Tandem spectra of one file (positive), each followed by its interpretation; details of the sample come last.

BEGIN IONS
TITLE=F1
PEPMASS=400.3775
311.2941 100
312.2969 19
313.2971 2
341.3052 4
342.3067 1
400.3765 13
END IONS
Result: [M]+ of C24H50NO3; a weak lead is 2-hydroxyethyl-dimethyl-(2-octadecanoyloxyethyl)azanium, CCCCCCCCCCCCCCCCCC(=O)OCC[N+](C)(C)CCO or something close to it. It comes off at 9.1 min.
Chance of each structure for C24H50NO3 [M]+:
  2-hydroxyethyl-dimethyl-(2-octadecanoyloxyethyl)azanium, CCCCCCCCCCCCCCCCCC(=O)OCC[N+](C)(C)CCO: 0.59
  not listed: 0.41

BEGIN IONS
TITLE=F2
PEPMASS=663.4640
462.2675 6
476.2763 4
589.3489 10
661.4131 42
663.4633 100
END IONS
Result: Best ion formula, uncertain: C33H68NaO11+. Another ion of the same compound would help confirm this. It comes off at 9.2 min.

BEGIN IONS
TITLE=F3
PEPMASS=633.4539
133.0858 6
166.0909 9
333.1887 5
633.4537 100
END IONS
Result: Ion C32H66NaO10+, likely [M+Na]+ of C32H66O10; structure open. Class: Organooxygen compounds. Another ion of the same compound would help confirm this. It comes off at 9.6 min.

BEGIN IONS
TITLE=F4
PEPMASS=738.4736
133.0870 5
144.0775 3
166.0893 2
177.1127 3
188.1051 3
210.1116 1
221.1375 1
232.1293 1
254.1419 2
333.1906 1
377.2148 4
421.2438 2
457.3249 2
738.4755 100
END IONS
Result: Tentative formulas, best first: C40H69NO9P+, score 0.22. It comes off at 9.9 min.

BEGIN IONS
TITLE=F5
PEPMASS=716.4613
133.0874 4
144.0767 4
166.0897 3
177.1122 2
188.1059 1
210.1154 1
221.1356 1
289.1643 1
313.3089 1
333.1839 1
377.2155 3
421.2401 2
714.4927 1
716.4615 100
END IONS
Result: Best ion formula, uncertain: C34H70NO12S+. A better scan would help confirm this. It comes off at 9.9 min.

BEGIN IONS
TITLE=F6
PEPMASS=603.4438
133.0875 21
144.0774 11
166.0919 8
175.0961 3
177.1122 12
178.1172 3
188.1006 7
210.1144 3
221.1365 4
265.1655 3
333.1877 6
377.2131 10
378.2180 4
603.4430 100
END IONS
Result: Ion C31H64NaO9+, likely [M+Na]+ of C31H64O9; structure open. It comes off at 10.0 min.
Chance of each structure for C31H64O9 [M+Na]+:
  CCCCCCCCCCCCCCCOCCOCCOCCOCCOCCOCCOCCOCCO: 0.28
  CCCCCCCCCCCCCOCCOCCOCCOCCOCCOCCOCCOCCOCC: 0.16
  CCCCCCCCCCCCOCC(C)OCC(C)OCC(C)OCCOCCOCCOCCOCCO: 0.04
  not listed: 0.52

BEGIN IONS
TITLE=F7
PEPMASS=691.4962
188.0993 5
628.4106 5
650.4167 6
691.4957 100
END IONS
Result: Best ion formula, uncertain: C35H72NaO11+. A better scan would help confirm this. It comes off at 10.0 min.

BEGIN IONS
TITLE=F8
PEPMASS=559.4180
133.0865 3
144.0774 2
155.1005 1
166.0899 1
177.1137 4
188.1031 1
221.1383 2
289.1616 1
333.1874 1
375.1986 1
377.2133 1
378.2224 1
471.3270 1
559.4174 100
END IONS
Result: Main product ions: 471.3270 C24H48NaO7+, 377.2133 C16H34NaO8+, 375.1986 C16H32NaO8+. Ion C29H60NaO8+, likely [M+Na]+ of C29H60O8; structure open. Class: Organooxygen compounds. It comes off at 10.1 min.
Chance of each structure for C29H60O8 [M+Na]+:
  CCCCCCCCCCCCCOCCOCCOCCOCCOCCOCCOCCOCC: 0.36
  CCCCCCCCCCCCCCCOCCOCCOCCOCCOCCOCCOCCO: 0.15
  CCCCCCCCCCCCOCCOCCOCCOCCOCCCCCOCCOCCO: 0.04
  not listed: 0.45

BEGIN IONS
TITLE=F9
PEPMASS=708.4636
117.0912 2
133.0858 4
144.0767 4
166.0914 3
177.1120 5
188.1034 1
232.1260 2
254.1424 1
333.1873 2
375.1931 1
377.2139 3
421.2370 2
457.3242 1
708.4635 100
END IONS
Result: Tentative formulas, best first: C39H67NO8P+, score 0.11. It comes off at 10.8 min.

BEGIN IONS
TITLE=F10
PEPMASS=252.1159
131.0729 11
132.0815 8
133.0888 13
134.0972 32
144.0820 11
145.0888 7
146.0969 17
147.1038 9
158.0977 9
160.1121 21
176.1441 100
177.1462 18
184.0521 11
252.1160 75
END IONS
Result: Neutral losses: C5H8 to 184.0521. Tentative formulas, best first: C12H18N3OS+, score 0.40. It comes off at 14.2 min.

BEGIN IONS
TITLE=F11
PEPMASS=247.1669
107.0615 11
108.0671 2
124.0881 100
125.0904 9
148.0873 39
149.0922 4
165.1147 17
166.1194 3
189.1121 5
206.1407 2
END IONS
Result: Best ion formula, uncertain: C12H19N6+. It comes off at 14.3 min.

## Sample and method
Organism listed for the study: Homo sapiens
MS platform: maXis
Health: asthma
Material: child mattress dust
Study: Mattress Dust
MassIVE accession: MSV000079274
